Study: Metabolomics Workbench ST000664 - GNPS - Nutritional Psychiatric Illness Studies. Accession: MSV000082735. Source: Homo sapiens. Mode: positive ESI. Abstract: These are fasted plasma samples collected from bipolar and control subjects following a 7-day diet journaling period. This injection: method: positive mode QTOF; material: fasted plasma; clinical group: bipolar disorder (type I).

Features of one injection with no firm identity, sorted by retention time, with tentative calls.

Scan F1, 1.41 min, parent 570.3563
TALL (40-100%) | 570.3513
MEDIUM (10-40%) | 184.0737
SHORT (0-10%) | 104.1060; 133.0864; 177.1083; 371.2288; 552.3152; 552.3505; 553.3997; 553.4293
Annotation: Likely the lipid LPC 22:5 (C30H52NO7P, [M+H]+). (p = 0.87).
Assigned peaks: m/z 104.1060 C5H14NO+; m/z 184.0737 C5H15NO4P+; m/z 570.3513 C30H53NO7P+ (precursor)

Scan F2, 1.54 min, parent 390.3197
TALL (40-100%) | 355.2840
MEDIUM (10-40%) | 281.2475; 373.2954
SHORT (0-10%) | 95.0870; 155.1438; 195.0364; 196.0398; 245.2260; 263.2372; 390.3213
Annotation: C21H44NO5+; most likely C21H40O5 as [M+NH4]+. No structure assigned. Likely class: Glycerolipids. (p = 0.99).
Assigned peaks: m/z 263.2372 C18H31O+; m/z 281.2475 C18H33O2+; m/z 355.2840 C21H39O4+ loss of H2O + NH3; m/z 373.2954 C21H41O5+ loss of NH3; m/z 390.3213 C21H44NO5+ (precursor)

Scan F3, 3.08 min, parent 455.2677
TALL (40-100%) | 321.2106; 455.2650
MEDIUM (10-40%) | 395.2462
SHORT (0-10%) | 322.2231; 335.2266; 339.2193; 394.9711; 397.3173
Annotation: Tentative formulas, best first: C30H35N2O2+ (83% of fragment height). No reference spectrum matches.

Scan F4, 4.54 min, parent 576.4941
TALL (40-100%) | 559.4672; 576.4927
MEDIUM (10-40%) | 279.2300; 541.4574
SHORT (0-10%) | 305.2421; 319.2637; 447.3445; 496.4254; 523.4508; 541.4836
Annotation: Tentative formulas, best first: C34H67NNaO4+ (72% of fragment height). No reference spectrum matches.

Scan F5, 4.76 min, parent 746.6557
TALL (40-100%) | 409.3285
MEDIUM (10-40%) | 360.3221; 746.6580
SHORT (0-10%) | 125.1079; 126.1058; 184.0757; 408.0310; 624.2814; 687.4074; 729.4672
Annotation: Low-mass fragments fit 125.1079 C7H13N2+. Tentative formulas, best first: C42H88N3O7+ (72% of fragment height). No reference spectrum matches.

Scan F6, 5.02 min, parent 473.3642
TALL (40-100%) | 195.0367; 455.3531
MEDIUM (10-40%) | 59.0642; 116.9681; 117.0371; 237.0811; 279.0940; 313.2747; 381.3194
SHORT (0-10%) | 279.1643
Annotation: Tentative composition C30H49O4+. A better scan would help confirm this.

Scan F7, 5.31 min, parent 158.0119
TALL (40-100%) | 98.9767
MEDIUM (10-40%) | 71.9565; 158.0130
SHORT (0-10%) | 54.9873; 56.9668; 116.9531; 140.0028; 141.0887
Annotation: Reads as inorganic or metal-containing ion. (p = 0.80)

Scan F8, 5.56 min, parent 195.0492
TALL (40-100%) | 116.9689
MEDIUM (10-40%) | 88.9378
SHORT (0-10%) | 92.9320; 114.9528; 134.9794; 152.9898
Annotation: Reads as inorganic or metal-containing ion. (p = 0.80)

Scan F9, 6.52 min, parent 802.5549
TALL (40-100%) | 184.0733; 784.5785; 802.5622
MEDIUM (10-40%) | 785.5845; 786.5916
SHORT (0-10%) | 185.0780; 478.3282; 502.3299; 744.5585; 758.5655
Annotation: Tentative composition C43H81NO10P+.

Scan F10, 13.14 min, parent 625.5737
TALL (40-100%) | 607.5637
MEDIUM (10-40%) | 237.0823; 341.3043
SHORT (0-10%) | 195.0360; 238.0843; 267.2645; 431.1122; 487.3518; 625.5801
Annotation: Tentative composition C39H77O5+.
Assigned peaks: m/z 341.3043 C21H41O3+; m/z 607.5637 C39H75O4+ loss of H2O; m/z 625.5801 C39H77O5+ (precursor)

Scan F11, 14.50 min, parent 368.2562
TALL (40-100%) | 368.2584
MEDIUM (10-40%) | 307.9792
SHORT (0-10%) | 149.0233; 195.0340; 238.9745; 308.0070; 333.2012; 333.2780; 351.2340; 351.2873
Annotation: Neutral losses: NH3 to 351.2340. No formula scored well. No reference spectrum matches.

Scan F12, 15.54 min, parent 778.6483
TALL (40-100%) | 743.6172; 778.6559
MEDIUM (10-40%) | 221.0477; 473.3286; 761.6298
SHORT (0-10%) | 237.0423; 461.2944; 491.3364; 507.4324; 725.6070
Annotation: Neutral losses: NH3 to 761.6298, H2O + NH3 to 743.6172. No formula scored well. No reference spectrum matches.

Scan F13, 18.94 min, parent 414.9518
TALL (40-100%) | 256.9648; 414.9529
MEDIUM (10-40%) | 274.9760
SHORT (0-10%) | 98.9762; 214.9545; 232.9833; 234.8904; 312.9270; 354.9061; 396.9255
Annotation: Reads as inorganic or metal-containing ion. (p = 0.80)

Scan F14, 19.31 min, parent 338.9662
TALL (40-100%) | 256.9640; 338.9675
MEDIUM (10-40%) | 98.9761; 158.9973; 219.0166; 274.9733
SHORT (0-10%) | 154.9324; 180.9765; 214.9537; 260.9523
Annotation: Reads as inorganic or metal-containing ion. (p = 0.80)
